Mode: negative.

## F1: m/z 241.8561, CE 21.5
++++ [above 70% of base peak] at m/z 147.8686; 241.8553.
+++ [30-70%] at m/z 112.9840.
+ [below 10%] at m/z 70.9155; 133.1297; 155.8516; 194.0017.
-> Likely inorganic or metal-containing ion. RT = 1658 s

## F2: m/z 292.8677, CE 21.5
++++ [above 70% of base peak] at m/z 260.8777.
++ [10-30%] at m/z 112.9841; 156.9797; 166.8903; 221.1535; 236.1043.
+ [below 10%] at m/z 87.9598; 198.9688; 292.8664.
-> Likely inorganic or metal-containing ion. The spectrum may be mixed. RT = 1658 s

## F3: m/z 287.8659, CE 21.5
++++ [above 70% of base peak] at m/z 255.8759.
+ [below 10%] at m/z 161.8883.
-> Likely inorganic or metal-containing ion. This scan alone may not settle the call. RT = 1658 s

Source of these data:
Organism or sample type: Solanum lycopersicum
Instrument: Thermo Q Exactive Plus Orbitrap
Method: C30 reversed phase, negative mode
Strain: Moneymaker
Material: roots
Treatment: hypoxia (48 h waterlogging)
Extract: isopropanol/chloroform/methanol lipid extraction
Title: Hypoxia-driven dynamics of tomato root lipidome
